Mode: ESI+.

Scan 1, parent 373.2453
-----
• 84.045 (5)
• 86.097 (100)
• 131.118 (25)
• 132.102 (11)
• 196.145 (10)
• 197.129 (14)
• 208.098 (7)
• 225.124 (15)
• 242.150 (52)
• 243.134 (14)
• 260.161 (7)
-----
Fragments with one fitting formula: 132.102 C6H14NO2+, 131.118 C6H15N2O+, 86.097 C5H12N+. Possible markers: 86.097 (leucine or isoleucine immonium). Elutes at 246 s.

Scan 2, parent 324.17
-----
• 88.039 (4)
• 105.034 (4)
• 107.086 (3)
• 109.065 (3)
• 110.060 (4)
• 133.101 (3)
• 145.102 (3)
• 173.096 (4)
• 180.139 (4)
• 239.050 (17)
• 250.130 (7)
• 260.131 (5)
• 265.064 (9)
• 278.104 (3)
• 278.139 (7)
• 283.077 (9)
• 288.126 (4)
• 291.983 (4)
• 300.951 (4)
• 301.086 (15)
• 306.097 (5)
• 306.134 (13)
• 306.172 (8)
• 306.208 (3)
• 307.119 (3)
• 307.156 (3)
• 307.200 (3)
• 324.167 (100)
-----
Fragments with one fitting formula: 145.102 C11H13+, 133.101 C10H13+, 110.060 C6H8NO+, 109.065 C7H9O+, 107.086 C8H11+, 88.039 C3H6NO2+. Elutes at 260 s.

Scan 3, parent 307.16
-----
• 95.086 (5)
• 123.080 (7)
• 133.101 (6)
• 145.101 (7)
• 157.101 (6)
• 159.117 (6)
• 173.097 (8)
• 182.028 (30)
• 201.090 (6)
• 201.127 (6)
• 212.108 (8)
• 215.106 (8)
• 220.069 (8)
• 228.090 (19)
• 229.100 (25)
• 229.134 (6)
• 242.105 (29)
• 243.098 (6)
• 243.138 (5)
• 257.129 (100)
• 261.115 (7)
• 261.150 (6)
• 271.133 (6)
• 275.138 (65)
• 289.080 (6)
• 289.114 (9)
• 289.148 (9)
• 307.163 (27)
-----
Probably not a sample metabolite as such: calcium adduct ion, CaC11H29N3O2S+. Estimated probability 0.52. Elutes at 266 s.

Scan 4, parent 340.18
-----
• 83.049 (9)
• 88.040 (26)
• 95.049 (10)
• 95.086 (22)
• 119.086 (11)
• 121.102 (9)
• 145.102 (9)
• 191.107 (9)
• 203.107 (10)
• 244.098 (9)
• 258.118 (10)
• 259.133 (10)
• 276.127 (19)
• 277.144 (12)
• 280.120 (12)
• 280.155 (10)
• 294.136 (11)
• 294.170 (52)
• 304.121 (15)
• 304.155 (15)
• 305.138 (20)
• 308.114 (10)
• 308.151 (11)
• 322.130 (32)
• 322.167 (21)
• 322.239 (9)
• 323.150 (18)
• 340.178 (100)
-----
Fragments with one fitting formula: 145.102 C11H13+, 121.102 C9H13+, 119.086 C9H11+, 95.086 C7H11+, 95.049 C6H7O+, 88.040 C3H6NO2+, 83.049 C5H7O+. Elutes at 269 s.

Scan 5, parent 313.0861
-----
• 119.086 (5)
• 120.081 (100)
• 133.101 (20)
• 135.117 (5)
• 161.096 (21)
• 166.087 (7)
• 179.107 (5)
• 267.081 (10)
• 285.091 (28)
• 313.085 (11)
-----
Fragments with one fitting formula: 135.117 C10H15+, 133.101 C10H13+, 120.081 C8H10N+. Possible markers: 120.081 (phenylalanine immonium). Elutes at 273 s.

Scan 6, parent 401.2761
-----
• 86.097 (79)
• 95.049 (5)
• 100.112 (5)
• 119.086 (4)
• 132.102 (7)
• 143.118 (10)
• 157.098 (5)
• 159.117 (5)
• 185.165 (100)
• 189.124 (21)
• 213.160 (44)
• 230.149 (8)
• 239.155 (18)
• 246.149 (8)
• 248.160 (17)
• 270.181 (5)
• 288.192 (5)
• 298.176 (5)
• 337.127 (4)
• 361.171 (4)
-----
Fragments with one fitting formula: 143.118 C7H15N2O+, 132.102 C6H14NO2+, 86.097 C5H12N+. Possible markers: 86.097 (leucine or isoleucine immonium). Elutes at 276 s.

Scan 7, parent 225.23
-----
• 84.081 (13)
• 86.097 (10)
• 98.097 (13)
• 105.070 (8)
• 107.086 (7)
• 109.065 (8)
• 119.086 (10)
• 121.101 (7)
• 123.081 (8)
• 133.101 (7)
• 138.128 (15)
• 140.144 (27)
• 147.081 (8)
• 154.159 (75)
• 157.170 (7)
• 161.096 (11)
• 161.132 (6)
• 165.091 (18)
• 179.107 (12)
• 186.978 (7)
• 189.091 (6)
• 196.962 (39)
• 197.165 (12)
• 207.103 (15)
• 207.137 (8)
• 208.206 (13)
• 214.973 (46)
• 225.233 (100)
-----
No annotation. Elutes at 280 s.

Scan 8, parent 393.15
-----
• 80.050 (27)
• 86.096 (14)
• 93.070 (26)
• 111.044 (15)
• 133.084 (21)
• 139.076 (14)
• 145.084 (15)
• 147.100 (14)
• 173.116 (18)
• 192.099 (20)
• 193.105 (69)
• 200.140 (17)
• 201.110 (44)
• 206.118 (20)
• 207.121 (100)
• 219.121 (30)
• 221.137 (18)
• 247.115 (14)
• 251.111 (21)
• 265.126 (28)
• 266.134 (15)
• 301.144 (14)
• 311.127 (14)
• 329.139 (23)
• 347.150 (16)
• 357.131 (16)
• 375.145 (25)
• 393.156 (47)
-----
Fragments with one fitting formula: 111.044 C6H7O2+, 93.070 C7H9+, 86.096 C5H12N+, 80.050 C5H6N+. Elutes at 282 s.

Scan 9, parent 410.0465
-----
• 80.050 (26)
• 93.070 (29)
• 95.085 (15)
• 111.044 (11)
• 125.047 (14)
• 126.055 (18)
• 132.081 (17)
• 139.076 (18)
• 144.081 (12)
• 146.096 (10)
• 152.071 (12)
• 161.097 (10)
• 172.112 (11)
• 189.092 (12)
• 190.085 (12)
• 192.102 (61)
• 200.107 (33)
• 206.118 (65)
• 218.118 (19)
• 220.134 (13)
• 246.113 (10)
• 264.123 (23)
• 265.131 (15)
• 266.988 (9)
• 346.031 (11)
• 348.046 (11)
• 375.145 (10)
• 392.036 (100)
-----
Fragments with one fitting formula: 172.112 C12H14N+, 152.071 C8H10NO2+, 146.096 C10H12N+, 144.081 C10H10N+, 132.081 C9H10N+, 126.055 C6H8NO2+, 111.044 C6H7O2+, 95.085 C7H11+, 93.070 C7H9+, 80.050 C5H6N+. Elutes at 285 s.

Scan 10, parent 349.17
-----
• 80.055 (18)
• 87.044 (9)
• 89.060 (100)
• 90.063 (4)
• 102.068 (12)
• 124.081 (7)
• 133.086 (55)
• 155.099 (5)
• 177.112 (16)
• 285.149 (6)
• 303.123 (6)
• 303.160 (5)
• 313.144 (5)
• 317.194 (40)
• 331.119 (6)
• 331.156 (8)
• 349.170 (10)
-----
Fragments with one fitting formula: 133.086 C6H13O3+, 89.060 C4H9O2+, 87.044 C4H7O2+. Possible markers: 133.086 (polyethylene glycol unit), 89.060 (polyethylene glycol unit). Elutes at 291 s.

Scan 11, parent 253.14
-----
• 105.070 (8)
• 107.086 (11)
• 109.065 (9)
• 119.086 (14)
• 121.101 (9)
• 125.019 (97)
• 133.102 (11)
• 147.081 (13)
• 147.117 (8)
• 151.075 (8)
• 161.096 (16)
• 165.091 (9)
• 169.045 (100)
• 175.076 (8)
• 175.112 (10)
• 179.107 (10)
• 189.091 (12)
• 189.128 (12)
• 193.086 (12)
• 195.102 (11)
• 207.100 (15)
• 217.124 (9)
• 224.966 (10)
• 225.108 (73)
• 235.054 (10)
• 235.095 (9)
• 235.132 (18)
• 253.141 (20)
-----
Not annotated. Elutes at 292 s.

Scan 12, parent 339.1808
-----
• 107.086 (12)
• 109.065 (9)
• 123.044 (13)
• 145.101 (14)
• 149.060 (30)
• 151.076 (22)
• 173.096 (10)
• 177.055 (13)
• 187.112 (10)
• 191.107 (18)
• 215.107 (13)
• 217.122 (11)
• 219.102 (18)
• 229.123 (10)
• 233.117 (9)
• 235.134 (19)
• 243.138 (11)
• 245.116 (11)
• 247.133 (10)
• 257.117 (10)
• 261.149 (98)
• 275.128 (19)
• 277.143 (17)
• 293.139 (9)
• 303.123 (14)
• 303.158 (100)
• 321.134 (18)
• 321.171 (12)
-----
Fragments with one fitting formula: 145.101 C11H13+, 123.044 C7H7O2+, 109.065 C7H9O+, 107.086 C8H11+. Elutes at 297 s.

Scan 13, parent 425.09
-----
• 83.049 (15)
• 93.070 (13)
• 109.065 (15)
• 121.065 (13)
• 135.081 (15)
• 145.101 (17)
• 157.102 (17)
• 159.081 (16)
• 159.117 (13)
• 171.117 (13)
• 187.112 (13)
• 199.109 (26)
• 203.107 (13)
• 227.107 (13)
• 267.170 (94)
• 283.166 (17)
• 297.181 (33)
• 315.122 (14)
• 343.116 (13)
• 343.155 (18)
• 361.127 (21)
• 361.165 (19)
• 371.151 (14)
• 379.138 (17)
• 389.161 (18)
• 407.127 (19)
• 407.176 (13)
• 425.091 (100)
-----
Fragments with one fitting formula: 171.117 C13H15+, 159.117 C12H15+, 157.102 C12H13+, 145.101 C11H13+, 135.081 C9H11O+, 121.065 C8H9O+, 109.065 C7H9O+, 93.070 C7H9+, 83.049 C5H7O+. Elutes at 303 s.

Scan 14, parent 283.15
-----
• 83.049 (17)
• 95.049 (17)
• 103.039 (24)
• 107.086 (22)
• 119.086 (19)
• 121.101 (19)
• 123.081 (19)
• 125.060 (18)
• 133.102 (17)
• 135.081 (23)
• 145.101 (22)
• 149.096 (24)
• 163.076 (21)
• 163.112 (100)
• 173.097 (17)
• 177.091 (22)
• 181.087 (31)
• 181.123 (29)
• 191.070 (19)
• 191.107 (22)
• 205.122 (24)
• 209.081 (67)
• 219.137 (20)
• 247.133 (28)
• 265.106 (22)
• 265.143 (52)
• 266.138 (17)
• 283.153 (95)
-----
Fragments with one fitting formula: 145.101 C11H13+, 133.102 C10H13+, 121.101 C9H13+, 119.086 C9H11+, 107.086 C8H11+, 103.039 C4H7O3+, 83.049 C5H7O+. Elutes at 307 s.

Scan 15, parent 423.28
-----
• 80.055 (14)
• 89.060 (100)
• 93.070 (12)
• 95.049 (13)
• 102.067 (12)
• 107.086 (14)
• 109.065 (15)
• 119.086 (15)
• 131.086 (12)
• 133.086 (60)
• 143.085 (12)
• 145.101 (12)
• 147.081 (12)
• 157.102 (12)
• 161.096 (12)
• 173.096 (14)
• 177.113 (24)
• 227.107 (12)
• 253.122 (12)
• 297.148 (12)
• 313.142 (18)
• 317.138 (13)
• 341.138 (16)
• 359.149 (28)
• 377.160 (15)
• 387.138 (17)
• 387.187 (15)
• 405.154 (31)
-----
Fragments with one fitting formula: 157.102 C12H13+, 145.101 C11H13+, 143.085 C11H11+, 133.086 C6H13O3+, 131.086 C10H11+, 119.086 C9H11+, 107.086 C8H11+, 95.049 C6H7O+, 93.070 C7H9+, 89.060 C4H9O2+. Possible markers: 133.086 (polyethylene glycol unit), 89.060 (polyethylene glycol unit). Elutes at 313 s.

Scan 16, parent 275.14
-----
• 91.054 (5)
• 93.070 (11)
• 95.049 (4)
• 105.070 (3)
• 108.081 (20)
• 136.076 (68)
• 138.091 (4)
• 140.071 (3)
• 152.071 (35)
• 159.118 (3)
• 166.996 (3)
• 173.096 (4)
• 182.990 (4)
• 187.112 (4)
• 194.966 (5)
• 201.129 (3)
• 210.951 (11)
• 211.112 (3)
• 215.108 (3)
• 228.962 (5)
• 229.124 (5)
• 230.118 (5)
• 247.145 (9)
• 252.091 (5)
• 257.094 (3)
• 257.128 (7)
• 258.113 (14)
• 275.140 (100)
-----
Fragments with one fitting formula: 152.071 C8H10NO2+, 138.091 C8H12NO+, 136.076 C8H10NO+, 108.081 C7H10N+, 95.049 C6H7O+, 93.070 C7H9+, 91.054 C7H7+. Possible markers: 136.076 (tyrosine immonium). Elutes at 314 s.

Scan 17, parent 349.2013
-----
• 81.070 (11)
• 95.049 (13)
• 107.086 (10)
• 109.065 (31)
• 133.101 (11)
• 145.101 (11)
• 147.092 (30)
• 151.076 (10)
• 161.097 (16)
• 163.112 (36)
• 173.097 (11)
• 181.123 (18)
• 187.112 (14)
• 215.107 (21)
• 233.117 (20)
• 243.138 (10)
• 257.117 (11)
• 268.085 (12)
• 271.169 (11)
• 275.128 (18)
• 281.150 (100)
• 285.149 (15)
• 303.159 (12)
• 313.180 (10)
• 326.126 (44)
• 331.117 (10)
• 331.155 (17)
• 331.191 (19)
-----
Fragments with one fitting formula: 163.112 C11H15O+, 151.076 C9H11O2+, 147.092 C9H11N2+, 145.101 C11H13+, 133.101 C10H13+, 109.065 C7H9O+, 107.086 C8H11+, 95.049 C6H7O+, 81.070 C6H9+. Elutes at 314 s.

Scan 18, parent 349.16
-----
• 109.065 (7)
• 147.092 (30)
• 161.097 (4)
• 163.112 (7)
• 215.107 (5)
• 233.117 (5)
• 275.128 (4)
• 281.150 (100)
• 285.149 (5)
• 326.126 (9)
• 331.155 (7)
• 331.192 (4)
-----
Fragments with one fitting formula: 147.092 C9H11N2+, 109.065 C7H9O+. Elutes at 315 s.

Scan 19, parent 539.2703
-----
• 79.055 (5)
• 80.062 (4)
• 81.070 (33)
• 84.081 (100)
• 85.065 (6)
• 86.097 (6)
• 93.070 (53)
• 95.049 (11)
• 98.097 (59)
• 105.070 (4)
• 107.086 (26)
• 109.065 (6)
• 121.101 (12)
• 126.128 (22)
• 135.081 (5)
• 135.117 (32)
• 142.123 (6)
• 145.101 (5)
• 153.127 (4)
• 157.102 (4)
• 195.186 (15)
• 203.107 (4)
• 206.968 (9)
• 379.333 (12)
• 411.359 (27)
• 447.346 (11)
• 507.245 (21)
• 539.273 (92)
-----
Fragments with one fitting formula: 145.101 C11H13+, 142.123 C8H16NO+, 135.117 C10H15+, 126.128 C8H16N+, 121.101 C9H13+, 109.065 C7H9O+, 107.086 C8H11+, 98.097 C6H12N+, 95.049 C6H7O+, 93.070 C7H9+, 86.097 C5H12N+, 85.065 C5H9O+, 84.081 C5H10N+, 81.070 C6H9+, 79.055 C6H7+. Possible markers: 84.081 (lysine or pipecolate immonium). Elutes at 317 s.

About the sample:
Organism listed for the study: Pseudonitzschia
Acquired on: Q-Exactive
Preparation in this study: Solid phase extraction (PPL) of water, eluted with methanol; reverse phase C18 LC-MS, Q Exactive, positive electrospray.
Extract: unfiltered
Setting: coastal seawater site
Material: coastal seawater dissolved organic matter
Project: Pseudonitzschia Metabolomes
Keywords: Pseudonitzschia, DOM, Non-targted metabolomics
